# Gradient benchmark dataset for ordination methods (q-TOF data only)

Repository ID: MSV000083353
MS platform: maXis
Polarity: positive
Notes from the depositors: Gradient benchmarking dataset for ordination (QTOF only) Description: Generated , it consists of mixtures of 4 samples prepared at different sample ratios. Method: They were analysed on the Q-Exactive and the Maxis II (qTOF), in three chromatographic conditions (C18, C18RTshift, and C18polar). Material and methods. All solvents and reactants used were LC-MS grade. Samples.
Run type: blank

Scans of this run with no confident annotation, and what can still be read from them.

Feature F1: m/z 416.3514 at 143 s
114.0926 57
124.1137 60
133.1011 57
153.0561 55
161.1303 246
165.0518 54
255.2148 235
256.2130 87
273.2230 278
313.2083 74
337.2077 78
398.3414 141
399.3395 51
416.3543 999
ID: Precursor loses H2O to 398.3414. Main product ions: 398.3414 C27H44NO+, 273.2230 C19H29O+, 133.1011 C10H13+, 124.1137 C8H14N+, 114.0926 C6H12NO+. Ion formula C27H46NO2+; adduct and structure open. May be an in-source fragment.

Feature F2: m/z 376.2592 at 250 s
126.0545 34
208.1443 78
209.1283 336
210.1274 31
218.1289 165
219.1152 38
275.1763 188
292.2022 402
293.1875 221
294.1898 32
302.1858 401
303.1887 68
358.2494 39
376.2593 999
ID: Main product ions: 302.1858 C17H24N3O2+, 292.2022 C16H26N3O2+, 209.1283 C11H17N2O2+. Tentatively CC(C)(C)C(=O)Nc1cc(NC(=O)C(C)(C)C)cc(NC(=O)C(C)(C)C)c1 or a related isomer (C21H33N3O3, [M+H]+). Likely class: Benzene and substituted derivatives. Confidence 0.52.
Possible structures for C21H33N3O3 [M+H]+ (probability): CC(C)(C)C(=O)Nc1cc(NC(=O)C(C)(C)C)cc(NC(=O)C(C)(C)C)c1 0.41 | other 0.59

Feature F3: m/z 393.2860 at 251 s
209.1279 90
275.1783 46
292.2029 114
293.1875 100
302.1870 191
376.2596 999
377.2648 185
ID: Precursor loses NH3 to 376.2596. Peaks explained: 376.2596 C21H34N3O3+, 293.1875 C16H25N2O3+, 292.2029 C16H26N3O2+, 275.1783 C16H23N2O2+, 209.1279 C11H17N2O2+. Tentatively CC(C)(C)C(=O)Nc1cc(NC(=O)C(C)(C)C)cc(NC(=O)C(C)(C)C)c1 or a related isomer (C21H33N3O3, [M+NH4]+). Likely class: Benzene and substituted derivatives. Confidence 0.52.
Possible structures for C21H33N3O3 [M+NH4]+ (probability): CC(C)(C)C(=O)Nc1cc(NC(=O)C(C)(C)C)cc(NC(=O)C(C)(C)C)c1 0.39 | N-[3,5-bis(2-methylbutanoylamino)phenyl]-2-methylbutanamide, CCC(C)C(=O)Nc1cc(NC(=O)C(C)CC)cc(NC(=O)C(C)CC)c1 0.05 | other 0.56

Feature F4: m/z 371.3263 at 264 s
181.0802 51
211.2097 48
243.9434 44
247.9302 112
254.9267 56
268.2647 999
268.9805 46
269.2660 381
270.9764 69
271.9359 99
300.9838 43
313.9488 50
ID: Tentative composition C21H43N2O3+. A better scan would help confirm this. Confidence 0.71.

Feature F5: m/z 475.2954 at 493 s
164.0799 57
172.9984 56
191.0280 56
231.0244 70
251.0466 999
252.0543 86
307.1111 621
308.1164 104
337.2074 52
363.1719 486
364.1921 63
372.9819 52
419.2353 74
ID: [M+H]+ of C28H43O4P; best candidate, uncertain: bis(2,4-ditert-butylphenyl) hydrogen phosphate, CC(C)(C)c1ccc(OP(=O)(O)Oc2ccc(C(C)(C)C)cc2C(C)(C)C)c(C(C)(C)C)c1. Likely class: Organic phosphoric acids and derivatives. Confidence 0.70.
Possible structures for C28H43O4P [M+H]+ (probability): bis(2,4-ditert-butylphenyl) hydrogen phosphate, CC(C)(C)c1ccc(OP(=O)(O)Oc2ccc(C(C)(C)C)cc2C(C)(C)C)c(C(C)(C)C)c1 0.70 | other 0.30

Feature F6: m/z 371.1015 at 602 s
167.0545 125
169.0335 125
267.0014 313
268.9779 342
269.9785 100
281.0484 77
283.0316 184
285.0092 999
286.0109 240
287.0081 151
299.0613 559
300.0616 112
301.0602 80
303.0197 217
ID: Likely siloxane background ion. Confidence 0.95.

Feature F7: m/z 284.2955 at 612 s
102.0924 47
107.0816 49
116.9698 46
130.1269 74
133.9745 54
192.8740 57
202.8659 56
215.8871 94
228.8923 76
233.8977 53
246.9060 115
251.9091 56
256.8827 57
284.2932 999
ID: Tentative composition C18H38NO+. A better scan would help confirm this.

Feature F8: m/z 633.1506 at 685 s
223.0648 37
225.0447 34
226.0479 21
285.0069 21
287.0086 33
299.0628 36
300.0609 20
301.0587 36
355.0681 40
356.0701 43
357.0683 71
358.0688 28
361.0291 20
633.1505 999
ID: Likely siloxane background ion. Confidence 0.95.

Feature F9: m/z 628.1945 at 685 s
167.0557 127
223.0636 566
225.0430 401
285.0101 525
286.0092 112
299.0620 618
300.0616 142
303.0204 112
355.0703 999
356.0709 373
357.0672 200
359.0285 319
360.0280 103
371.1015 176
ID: Likely siloxane background ion. Confidence 0.95.

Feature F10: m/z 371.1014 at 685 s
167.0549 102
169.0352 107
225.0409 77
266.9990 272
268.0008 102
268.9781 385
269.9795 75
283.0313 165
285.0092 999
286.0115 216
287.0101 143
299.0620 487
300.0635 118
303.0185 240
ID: Likely siloxane background ion. Confidence 0.95.

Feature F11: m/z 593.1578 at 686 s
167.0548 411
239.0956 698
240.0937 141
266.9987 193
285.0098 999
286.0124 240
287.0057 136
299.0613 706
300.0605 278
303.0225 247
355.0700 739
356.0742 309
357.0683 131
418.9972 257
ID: Likely siloxane background ion. Confidence 0.95.

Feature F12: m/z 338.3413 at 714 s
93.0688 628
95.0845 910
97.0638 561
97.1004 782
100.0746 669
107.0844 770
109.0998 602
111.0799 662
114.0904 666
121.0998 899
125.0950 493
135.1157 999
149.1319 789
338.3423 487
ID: Tentative composition C22H44NO+. A better scan would help confirm this. Confidence 0.74.

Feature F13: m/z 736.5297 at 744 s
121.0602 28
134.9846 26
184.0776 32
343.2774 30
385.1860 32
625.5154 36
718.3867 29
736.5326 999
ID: A weak lead: PC O-34:6, C42H74NO7P, [M+H]+. A better scan would help confirm this. Confidence 0.67.

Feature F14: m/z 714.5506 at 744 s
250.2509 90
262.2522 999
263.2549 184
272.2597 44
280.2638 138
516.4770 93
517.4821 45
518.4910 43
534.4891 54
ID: Peaks explained: 516.4770 C34H62NO2+, 280.2638 C18H34NO+, 262.2522 C18H32N+. Ion C40H76NO9+, likely [M+H]+ of C40H75NO9; structure open. Confidence 0.99.

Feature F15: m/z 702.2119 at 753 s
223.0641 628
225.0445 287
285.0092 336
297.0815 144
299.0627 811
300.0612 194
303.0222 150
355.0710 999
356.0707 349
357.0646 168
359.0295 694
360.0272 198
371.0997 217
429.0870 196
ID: Likely siloxane background ion. Confidence 0.95.

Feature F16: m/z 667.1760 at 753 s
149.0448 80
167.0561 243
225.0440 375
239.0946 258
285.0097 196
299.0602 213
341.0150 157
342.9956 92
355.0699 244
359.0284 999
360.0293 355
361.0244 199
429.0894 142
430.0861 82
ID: Likely siloxane background ion. Confidence 0.95.

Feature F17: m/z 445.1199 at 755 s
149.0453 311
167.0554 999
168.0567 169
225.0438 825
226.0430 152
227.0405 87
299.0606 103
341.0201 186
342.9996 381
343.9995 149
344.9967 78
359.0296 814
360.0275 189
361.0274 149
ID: Likely siloxane background ion. Confidence 0.95.

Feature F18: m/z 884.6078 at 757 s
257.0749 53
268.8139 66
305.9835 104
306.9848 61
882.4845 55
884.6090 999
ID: Ion formula C46H87NNaO13+; adduct and structure open. This ion alone may not settle the call.

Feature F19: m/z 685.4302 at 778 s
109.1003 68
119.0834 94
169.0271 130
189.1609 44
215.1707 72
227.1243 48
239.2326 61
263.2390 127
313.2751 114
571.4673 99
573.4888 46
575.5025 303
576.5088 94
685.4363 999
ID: Tentative composition C42H63NaO4P+. This ion alone may not settle the call.

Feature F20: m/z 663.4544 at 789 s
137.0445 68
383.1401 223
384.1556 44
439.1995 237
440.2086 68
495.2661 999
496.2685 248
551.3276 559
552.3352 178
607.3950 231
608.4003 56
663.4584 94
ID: Precursor loses C4H8 to 607.3950. Peaks explained: 607.3950 C38H56O4P+, 551.3276 C34H48O4P+, 495.2661 C30H40O4P+, 439.1995 C26H32O4P+. [M+H]+ of C42H63O4P, probably Tris(2,4-di-tert-butylphenyl)phosphate, CC(C)(C)c1ccc(OP(=O)(Oc2ccc(C(C)(C)C)cc2C(C)(C)C)Oc2ccc(C(C)(C)C)cc2C(C)(C)C)c(C(C)(C)C)c1. Confidence 0.83.
Possible structures for C42H63O4P [M+H]+ (probability): Tris(2,4-di-tert-butylphenyl)phosphate, CC(C)(C)c1ccc(OP(=O)(Oc2ccc(C(C)(C)C)cc2C(C)(C)C)Oc2ccc(C(C)(C)C)cc2C(C)(C)C)c(C(C)(C)C)c1 0.83 | other 0.17

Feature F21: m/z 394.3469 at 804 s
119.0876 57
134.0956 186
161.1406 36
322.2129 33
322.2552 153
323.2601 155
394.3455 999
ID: Main product ions: 322.2552 C23H32N+, 134.0956 C9H12N+. Ion C28H44N+, likely [M+H]+ of C28H43N; structure open. Confidence 0.88.
Possible structures for C28H43N [M+H]+ (probability): DODPA, CC(C)(C)CC(C)(C)c1ccc(Nc2ccc(C(C)(C)CC(C)(C)C)cc2)cc1 0.30 | CCCCCC(C)(C)c1ccc(Nc2ccc(C(C)(C)CCCCC)cc2)cc1 0.12 | CCC(C)(C)C(C)(C)c1ccc(Nc2ccc(C(C)(C)C(C)(C)CC)cc2)cc1 0.04 | other 0.54

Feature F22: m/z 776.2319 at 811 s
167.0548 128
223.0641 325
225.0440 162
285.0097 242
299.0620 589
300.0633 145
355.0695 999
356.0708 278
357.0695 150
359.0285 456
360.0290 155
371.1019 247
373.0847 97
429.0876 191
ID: Likely siloxane background ion. Confidence 0.95.

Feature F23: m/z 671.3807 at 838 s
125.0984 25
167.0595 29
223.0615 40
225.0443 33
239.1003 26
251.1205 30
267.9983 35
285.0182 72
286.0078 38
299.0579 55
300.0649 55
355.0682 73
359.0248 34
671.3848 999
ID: Tentative composition C38H56ClN2O6+. A better scan would help confirm this. Confidence 0.70.
Possible structures for C38H55ClN2O6 [M+H]+ (probability): CCCCCCCCC=CCCCCCCCC(=O)NCCOCc1nc(C)c(C(=O)OC)c(-c2ccccc2Cl)c1C(=O)OCC (in silico) 0.14 | other 0.86

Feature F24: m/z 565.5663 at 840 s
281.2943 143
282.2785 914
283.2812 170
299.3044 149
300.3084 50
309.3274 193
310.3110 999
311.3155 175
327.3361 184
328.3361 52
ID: Assigned ions: 310.3110 C20H40NO+, 309.3274 C20H41N2+, 282.2785 C18H36NO+. Tentatively N-[2-(hexadecanoylamino)ethyl]octadecanamide, CCCCCCCCCCCCCCCCCC(=O)NCCNC(=O)CCCCCCCCCCCCCCC or a related isomer (C36H72N2O2, [M+H]+). Confidence 0.52.
Possible structures for C36H72N2O2 [M+H]+ (probability): N-[2-(hexadecanoylamino)ethyl]octadecanamide, CCCCCCCCCCCCCCCCCC(=O)NCCNC(=O)CCCCCCCCCCCCCCC 0.43 | other 0.57

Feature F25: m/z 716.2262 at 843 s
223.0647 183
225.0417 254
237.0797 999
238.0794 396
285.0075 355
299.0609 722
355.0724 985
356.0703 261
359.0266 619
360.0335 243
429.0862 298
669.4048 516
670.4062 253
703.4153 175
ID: Likely siloxane background ion. Confidence 0.95.

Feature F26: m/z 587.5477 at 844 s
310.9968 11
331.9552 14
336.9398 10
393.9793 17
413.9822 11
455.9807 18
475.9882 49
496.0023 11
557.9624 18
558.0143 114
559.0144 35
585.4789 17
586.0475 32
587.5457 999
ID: Ion formula C36H72N2NaO2+; adduct and structure open. This ion alone may not settle the call.

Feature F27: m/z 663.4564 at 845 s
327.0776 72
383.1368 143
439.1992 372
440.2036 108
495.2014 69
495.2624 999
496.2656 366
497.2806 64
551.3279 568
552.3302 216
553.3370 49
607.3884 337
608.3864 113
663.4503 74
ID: Precursor loses C4H8 to 607.3884. Fragments: 551.3279 C34H48O4P+, 495.2624 C30H40O4P+, 439.1992 C26H32O4P+. [M+H]+ of C42H63O4P, probably Tris(2,4-di-tert-butylphenyl)phosphate, CC(C)(C)c1ccc(OP(=O)(Oc2ccc(C(C)(C)C)cc2C(C)(C)C)Oc2ccc(C(C)(C)C)cc2C(C)(C)C)c(C(C)(C)C)c1. Likely class: Organic phosphoric acids and derivatives. Confidence 0.84.
Possible structures for C42H63O4P [M+H]+ (probability): Tris(2,4-di-tert-butylphenyl)phosphate, CC(C)(C)c1ccc(OP(=O)(Oc2ccc(C(C)(C)C)cc2C(C)(C)C)Oc2ccc(C(C)(C)C)cc2C(C)(C)C)c(C(C)(C)C)c1 0.84 | other 0.16

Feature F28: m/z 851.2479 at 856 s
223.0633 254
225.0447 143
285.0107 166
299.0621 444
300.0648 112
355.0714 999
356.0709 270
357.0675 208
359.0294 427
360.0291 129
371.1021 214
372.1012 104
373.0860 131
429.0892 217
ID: Likely siloxane background ion. Confidence 0.95.

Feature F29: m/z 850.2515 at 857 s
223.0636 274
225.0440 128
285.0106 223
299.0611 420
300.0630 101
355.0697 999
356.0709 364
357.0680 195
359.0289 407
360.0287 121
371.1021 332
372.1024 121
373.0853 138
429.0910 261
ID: Likely siloxane background ion. Confidence 0.95.
